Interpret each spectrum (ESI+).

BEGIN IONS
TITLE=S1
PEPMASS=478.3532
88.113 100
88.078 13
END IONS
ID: Fragments with one fitting formula: 88.113 C5H14N+. Candidate ion formulas, none certain: C28H48NO5+, score 0.37. RT = 538 s

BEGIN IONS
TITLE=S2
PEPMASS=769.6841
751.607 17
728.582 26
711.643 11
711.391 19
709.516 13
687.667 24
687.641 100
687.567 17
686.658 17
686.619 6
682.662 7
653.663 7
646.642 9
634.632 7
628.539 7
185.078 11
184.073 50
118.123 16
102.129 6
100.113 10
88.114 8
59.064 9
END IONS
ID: Fragments with one fitting formula: 118.123 C6H16NO+, 102.129 C6H16N+, 100.113 C6H14N+. RT = 540 s

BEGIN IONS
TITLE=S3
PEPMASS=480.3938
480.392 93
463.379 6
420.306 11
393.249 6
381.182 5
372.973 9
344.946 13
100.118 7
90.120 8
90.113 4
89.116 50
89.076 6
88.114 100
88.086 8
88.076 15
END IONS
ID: Fragments with one fitting formula: 88.086 C3H10N3+, 88.076 C4H10NO+. RT = 541 s

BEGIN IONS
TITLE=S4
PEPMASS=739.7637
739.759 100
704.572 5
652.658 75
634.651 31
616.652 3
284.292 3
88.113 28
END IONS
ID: Fragments with one fitting formula: 88.113 C5H14N+. Candidate ion formulas, none certain: C47H99N2O3+, score 0.09. RT = 542 s

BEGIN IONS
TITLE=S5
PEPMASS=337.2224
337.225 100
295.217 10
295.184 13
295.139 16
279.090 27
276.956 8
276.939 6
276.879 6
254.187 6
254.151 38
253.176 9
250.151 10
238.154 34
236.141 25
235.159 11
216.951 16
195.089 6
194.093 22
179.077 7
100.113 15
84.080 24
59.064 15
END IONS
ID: Fragments with one fitting formula: 100.113 C6H14N+, 84.080 C5H10N+. Possible markers: 84.080 (lysine or pipecolate immonium). RT = 546 s

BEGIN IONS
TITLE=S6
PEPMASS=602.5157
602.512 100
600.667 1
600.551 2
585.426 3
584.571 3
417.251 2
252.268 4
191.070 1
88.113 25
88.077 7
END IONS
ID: Candidate ion formulas, none certain: C38H68NO4+, score 0.51. Assuming C38H68NO4+: assigned ions: 252.268 C17H34N+, 191.070 C11H11O3+. RT = 547 s

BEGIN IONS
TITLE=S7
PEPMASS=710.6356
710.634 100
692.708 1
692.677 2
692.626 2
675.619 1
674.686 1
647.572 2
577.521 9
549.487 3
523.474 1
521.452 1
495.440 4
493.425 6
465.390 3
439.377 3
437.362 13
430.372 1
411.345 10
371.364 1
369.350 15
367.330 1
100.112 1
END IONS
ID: Neutral losses: H2O to 692.626. Fragments with one fitting formula: 100.112 C6H14N+. RT = 549 s

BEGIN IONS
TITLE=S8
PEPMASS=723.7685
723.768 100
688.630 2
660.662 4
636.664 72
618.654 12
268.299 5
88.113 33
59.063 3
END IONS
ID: Fragments with one fitting formula: 88.113 C5H14N+. Candidate ion formulas, none certain: C47H99N2O2+, score 0.14. RT = 557 s

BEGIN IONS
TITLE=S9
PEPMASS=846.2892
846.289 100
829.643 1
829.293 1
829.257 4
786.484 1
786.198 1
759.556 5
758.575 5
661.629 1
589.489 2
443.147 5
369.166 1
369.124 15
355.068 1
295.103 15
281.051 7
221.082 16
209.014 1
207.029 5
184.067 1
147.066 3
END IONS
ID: Likely siloxane background ion. Confidence 0.95. RT = 559 s

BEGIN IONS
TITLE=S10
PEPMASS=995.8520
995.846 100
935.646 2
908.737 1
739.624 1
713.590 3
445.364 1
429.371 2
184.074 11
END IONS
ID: Tentatively CCCCCCCCC=CCCCCCCCCCCCC(=O)NC(COP(=O)(O)OCC[N+](C)(C)C)C(C=CCCCCCCCCCCCCC)OC(=O)CCCCCCCCCCCCC or a related isomer (C59H116N2O7P, [M]+). Confidence 0.52. RT = 566 s.
Peaks: 184.074 = C5H15NO4P+ | 995.846 = precursor

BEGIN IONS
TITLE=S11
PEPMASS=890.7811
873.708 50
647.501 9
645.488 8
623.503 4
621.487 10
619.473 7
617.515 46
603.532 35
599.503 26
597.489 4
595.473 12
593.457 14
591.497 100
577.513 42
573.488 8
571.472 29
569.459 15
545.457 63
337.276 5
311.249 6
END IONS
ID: Ion C55H104NO7+, likely [M+NH4]+ of C55H100O7; structure open. Likely class: Glycerolipids. This scan alone may not settle the call. Confidence 0.90. RT = 573 s.
Peaks: 337.276 = C21H37O3+ | 545.457 = C35H61O4+ | 573.488 = C37H65O4+ | 591.497 = C37H67O5+ | 603.532 = C39H71O4+ | 617.515 = C39H69O5+

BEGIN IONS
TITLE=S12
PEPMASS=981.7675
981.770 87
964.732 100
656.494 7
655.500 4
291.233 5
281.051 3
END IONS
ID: Ion formula probably C63H101N2O6+. This ion alone may not settle the call. RT = 574 s

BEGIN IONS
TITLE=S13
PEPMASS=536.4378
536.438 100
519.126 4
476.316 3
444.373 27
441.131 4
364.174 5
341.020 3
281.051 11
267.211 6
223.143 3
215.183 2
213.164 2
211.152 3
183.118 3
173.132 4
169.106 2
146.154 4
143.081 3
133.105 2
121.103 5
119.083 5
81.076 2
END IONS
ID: Fragments with one fitting formula: 146.154 C8H20NO+, 143.081 C6H11N2O2+. RT = 592 s

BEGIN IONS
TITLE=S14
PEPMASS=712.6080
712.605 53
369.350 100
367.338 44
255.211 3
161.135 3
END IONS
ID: A weak lead: CE 22:7, C49H74O2, [M+NH4]+. Confidence 0.65. RT = 615 s.
Peaks: 367.338 = C27H43+ | 369.350 = C27H45+ | 712.605 = precursor

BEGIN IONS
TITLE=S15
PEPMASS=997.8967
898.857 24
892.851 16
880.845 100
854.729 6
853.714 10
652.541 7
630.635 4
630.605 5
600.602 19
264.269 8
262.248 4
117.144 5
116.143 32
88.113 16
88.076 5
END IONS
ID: Ion formula probably C64H118NO6+. The selected precursor is its M+1 isotope peak. Confidence 0.76. RT = 617 s

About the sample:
Source: Homo sapiens
This injection: clinical group: scleroderma, high risk, borderline pulmonary pressures; material: plasma; treatment: rest; method: reversed-phase LC-MS, positive mode, QTOF
Project: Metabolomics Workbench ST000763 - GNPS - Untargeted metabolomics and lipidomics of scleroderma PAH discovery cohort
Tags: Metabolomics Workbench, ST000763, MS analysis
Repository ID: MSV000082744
